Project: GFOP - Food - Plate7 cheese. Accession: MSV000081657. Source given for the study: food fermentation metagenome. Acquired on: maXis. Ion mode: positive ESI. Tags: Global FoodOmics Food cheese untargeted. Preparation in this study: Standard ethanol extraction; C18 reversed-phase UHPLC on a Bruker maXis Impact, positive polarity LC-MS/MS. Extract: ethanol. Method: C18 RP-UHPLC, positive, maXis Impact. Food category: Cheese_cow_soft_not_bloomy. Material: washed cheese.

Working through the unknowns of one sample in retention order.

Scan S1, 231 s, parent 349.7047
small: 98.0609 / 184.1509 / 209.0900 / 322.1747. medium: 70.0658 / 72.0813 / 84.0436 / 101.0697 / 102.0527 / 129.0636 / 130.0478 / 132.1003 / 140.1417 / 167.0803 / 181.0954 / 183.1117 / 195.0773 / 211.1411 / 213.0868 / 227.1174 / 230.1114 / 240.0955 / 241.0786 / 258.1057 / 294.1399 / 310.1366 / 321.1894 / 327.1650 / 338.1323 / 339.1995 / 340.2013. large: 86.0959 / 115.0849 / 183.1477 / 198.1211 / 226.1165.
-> Small ions: 86.0959 C5H12N+, 84.0436 C4H6NO+, 72.0813 C4H10N+, 70.0658 C4H8N+.

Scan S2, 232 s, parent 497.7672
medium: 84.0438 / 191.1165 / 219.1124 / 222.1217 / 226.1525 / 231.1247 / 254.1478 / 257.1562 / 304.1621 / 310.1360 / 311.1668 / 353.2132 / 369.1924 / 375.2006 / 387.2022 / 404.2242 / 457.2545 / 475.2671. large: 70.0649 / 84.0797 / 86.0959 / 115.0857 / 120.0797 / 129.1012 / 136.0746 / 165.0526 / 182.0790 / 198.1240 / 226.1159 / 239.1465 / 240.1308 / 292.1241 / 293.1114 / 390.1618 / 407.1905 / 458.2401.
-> Small ions: 115.0857 C5H11N2O+, 86.0959 C5H12N+, 84.0438 C4H6NO+, 70.0649 C4H8N+.

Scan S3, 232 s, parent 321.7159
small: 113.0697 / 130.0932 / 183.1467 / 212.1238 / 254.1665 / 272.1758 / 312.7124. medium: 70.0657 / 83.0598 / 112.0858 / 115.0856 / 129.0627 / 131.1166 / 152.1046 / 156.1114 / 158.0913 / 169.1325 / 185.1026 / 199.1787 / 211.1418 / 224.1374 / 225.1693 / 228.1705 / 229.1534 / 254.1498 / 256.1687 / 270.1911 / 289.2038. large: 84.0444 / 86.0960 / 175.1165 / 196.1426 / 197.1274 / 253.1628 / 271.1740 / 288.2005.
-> Small ions: 115.0856 C5H11N2O+, 86.0960 C5H12N+, 84.0444 C4H6NO+, 83.0598 C4H7N2+, 70.0657 C4H8N+.

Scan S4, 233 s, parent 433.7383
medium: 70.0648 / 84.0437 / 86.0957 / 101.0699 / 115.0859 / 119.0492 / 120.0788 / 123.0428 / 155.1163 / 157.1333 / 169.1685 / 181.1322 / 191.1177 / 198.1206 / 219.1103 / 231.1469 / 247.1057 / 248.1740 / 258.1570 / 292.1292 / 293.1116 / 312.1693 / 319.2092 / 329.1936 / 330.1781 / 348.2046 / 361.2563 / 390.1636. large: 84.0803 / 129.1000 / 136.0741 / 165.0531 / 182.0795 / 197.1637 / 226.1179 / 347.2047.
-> Small ions: 115.0859 C5H11N2O+, 86.0957 C5H12N+, 84.0803 C5H10N+, 84.0437 C4H6NO+, 70.0648 C4H8N+.

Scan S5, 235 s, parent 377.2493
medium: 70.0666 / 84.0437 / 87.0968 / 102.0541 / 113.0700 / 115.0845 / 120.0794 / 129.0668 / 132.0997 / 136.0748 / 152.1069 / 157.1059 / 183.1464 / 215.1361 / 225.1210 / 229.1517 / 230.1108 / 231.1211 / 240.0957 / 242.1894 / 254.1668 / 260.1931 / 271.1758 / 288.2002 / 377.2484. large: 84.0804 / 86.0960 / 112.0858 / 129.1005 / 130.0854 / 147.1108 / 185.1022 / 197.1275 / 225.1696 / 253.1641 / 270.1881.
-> Small ions: 113.0700 C5H9N2O+, 102.0541 C4H8NO2+, 86.0960 C5H12N+, 84.0804 C5H10N+, 84.0437 C4H6NO+.

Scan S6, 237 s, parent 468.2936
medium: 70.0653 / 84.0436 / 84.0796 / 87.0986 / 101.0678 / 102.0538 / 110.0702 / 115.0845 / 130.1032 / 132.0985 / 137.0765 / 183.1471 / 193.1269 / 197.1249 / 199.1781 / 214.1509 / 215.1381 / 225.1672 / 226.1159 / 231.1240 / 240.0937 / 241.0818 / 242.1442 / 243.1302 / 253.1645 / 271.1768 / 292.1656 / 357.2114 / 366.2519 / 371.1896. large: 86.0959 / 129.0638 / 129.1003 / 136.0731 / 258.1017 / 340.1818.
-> Small ions: 86.0959 C5H12N+, 84.0436 C4H6NO+, 70.0653 C4H8N+.

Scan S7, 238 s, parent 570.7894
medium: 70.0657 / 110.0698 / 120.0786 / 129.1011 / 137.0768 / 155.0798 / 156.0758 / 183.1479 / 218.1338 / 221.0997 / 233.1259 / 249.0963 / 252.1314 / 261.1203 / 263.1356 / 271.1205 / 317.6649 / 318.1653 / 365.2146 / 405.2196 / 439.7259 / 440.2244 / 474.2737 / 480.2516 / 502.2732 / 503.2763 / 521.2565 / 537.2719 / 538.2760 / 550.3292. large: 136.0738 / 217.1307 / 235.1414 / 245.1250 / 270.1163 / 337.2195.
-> Small ions: 156.0758 C6H10N3O2+, 70.0657 C4H8N+.

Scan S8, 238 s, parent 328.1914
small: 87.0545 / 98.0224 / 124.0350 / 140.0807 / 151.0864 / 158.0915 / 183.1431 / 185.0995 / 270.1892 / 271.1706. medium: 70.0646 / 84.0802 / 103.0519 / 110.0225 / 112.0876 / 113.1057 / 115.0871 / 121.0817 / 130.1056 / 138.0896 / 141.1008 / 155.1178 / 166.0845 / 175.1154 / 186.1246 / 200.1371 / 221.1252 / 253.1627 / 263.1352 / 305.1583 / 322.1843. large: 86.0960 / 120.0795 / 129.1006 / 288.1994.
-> The ion is C20H26NO3+. Much of the strong signal is not assigned to this ion.

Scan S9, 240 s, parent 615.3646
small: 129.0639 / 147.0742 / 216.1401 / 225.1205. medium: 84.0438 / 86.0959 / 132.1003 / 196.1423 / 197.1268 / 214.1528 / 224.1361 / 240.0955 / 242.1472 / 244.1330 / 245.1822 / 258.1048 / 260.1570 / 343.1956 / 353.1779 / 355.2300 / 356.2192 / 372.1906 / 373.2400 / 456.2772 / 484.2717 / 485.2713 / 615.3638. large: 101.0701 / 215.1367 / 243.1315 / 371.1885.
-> Small ions: 101.0701 C4H9N2O+, 86.0959 C5H12N+, 84.0438 C4H6NO+.

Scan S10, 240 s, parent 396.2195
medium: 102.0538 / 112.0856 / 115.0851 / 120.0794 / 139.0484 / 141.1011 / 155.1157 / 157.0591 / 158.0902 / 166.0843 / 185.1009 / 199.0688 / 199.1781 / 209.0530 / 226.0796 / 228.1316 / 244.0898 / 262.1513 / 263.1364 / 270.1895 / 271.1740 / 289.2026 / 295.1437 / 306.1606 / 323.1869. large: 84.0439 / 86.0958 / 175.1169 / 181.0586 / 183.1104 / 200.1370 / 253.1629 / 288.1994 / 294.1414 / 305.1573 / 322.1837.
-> Mass differences fit C3H9NO2 to 305.1573. Small ions: 86.0958 C5H12N+, 84.0439 C4H6NO+.

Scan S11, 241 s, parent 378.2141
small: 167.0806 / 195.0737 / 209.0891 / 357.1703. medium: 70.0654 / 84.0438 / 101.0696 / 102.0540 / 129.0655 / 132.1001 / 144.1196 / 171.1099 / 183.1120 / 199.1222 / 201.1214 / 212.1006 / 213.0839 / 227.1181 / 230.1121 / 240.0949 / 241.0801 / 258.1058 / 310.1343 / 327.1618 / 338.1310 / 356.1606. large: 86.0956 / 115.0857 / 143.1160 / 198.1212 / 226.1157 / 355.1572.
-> Small ions: 129.0655 C5H9N2O2+, 115.0857 C5H11N2O+, 102.0540 C4H8NO2+, 86.0956 C5H12N+, 84.0438 C4H6NO+, 70.0654 C4H8N+.

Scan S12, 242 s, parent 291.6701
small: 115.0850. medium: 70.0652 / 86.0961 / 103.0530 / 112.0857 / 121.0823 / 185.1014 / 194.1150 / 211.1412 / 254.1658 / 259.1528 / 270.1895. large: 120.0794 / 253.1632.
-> Small ions: 86.0961 C5H12N+, 70.0652 C4H8N+.

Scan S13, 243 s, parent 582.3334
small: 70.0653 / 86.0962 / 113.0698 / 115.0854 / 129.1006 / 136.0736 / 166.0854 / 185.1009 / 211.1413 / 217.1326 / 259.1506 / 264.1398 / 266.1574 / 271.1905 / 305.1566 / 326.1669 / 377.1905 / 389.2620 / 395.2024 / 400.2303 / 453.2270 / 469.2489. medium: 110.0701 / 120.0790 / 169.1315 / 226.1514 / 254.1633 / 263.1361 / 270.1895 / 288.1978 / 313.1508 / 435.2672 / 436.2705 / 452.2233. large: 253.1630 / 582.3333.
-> Small ions: 86.0962 C5H12N+, 70.0653 C4H8N+.

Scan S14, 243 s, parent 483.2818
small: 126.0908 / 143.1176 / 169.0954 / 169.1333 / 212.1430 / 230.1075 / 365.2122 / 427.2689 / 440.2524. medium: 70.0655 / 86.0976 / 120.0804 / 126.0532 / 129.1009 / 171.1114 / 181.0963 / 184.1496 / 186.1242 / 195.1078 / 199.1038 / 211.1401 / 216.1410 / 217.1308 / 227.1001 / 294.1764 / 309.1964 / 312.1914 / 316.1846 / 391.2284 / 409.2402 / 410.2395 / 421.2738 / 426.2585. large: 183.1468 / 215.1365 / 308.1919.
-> Small ions: 70.0655 C4H8N+.

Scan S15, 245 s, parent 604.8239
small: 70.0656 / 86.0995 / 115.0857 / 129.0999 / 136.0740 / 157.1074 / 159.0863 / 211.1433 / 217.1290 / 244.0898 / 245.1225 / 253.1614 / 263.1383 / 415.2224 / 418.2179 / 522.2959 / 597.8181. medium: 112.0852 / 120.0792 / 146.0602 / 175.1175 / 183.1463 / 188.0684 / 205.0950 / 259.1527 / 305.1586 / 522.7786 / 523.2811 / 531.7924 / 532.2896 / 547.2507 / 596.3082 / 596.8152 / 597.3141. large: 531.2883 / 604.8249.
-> Small ions: 157.1074 C6H13N4O+, 115.0857 C5H11N2O+, 70.0656 C4H8N+.
